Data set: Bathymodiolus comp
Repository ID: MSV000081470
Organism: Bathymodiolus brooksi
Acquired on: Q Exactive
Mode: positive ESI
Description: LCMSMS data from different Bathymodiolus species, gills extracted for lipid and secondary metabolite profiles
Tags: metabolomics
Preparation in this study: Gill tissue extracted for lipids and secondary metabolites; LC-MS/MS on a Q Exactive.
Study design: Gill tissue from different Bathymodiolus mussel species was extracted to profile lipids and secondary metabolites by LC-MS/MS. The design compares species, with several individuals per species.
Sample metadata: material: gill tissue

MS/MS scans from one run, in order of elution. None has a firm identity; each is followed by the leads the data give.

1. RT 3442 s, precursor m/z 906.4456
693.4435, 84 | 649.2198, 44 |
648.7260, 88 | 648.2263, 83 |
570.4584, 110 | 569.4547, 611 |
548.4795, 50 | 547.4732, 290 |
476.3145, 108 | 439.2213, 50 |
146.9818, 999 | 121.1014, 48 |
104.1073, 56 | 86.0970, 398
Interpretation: Fragments with one fitting formula: 104.1073 C5H14NO+, 86.0970 C5H12N+.

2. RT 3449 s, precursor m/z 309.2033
309.2034, 999 C16H30NaO4+ (precursor) | 294.8358, 42 |
221.1513, 65 C12H22NaO2+ (loss of C4H8O2) | 181.0858, 27 |
117.0911, 77 C6H13O2+ | 111.1171, 35 C8H15+ |
111.0419, 47 C4H8NaO2+ | 59.0500, 591 C3H7O+ |
57.0342, 34 C3H5O+
Interpretation: [M+Na]+ of C16H30O4; a weak lead is 2,2,4-Trimethyl-1,3-pentadienol diisobutyrate, CC(C)C(=O)OCC(C)(C)C(OC(=O)C(C)C)C(C)C or something close to it. Confidence 0.61.
Candidates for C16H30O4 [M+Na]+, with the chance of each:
- 2,2,4-Trimethyl-1,3-pentadienol diisobutyrate, CC(C)C(=O)OCC(C)(C)C(OC(=O)C(C)C)C(C)C (0.30)
- none of these (0.70)

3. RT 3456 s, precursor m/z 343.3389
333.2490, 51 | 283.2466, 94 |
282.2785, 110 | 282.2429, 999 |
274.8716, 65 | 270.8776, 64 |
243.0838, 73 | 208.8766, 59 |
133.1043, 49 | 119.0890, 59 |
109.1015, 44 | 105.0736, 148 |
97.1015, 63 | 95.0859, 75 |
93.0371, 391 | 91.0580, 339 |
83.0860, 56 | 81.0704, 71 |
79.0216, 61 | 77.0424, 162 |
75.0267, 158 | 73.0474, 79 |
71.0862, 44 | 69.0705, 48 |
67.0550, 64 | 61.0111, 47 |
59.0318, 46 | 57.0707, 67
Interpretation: Fragments with one fitting formula: 97.1015 C7H13+, 95.0859 C7H11+, 83.0860 C6H11+, 81.0704 C6H9+, 67.0550 C5H7+.

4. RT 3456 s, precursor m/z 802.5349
620.4736, 110 | 619.4694, 574 |
597.4874, 153 | 489.2371, 48 |
146.9817, 999 C2H5NaO4P+ | 86.0969, 370 C5H12N+ |
81.0705, 40 C6H9+
Interpretation: Tentative composition C44H78NNaO8P+. Likely class: Glycerophospholipids. Confidence 0.78.

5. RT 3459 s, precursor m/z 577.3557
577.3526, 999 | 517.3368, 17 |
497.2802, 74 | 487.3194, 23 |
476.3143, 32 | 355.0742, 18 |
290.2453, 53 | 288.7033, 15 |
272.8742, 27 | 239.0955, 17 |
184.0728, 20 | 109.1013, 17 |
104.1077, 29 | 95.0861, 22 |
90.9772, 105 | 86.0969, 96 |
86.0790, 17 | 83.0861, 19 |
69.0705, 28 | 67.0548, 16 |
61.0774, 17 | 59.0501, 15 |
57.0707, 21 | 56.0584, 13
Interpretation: Neutral losses: C2H4O2 to 517.3368. Fragments with one fitting formula: 109.1013 C8H13+, 104.1077 C5H14NO+, 95.0861 C7H11+, 86.0969 C5H12N+, 83.0861 C6H11+, 69.0705 C5H9+, 67.0548 C5H7+.

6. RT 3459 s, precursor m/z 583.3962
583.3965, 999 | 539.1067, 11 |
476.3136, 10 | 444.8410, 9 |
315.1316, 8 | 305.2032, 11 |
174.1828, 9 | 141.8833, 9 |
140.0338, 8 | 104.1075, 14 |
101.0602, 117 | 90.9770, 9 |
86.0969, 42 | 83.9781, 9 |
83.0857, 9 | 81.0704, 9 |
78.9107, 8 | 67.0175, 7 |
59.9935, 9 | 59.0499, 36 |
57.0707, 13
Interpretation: Fragments with one fitting formula: 104.1075 C5H14NO+, 101.0602 C5H9O2+, 86.0969 C5H12N+, 83.0857 C6H11+, 81.0704 C6H9+.

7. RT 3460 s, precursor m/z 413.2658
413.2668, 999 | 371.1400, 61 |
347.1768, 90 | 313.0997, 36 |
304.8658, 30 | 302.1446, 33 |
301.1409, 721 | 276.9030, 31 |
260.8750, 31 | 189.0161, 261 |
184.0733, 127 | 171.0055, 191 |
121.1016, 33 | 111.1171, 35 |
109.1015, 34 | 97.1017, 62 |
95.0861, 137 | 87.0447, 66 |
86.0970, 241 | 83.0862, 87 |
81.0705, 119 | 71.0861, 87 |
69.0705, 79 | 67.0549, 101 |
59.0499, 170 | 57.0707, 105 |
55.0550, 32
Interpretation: Fragments with one fitting formula: 97.1017 C7H13+, 95.0861 C7H11+, 87.0447 C4H7O2+, 86.0970 C5H12N+, 83.0862 C6H11+, 81.0705 C6H9+, 71.0861 C5H11+, 69.0705 C5H9+, 67.0549 C5H7+, 59.0499 C3H7O+.

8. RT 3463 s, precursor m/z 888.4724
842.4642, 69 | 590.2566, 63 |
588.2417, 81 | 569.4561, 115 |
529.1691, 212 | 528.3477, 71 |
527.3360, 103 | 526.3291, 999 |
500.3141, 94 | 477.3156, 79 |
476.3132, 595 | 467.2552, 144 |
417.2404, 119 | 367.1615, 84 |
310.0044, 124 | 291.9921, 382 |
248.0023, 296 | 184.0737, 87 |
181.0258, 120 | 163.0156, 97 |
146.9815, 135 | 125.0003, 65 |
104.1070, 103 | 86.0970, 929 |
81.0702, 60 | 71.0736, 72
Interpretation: Fragments with one fitting formula: 104.1070 C5H14NO+, 86.0970 C5H12N+, 81.0702 C6H9+.
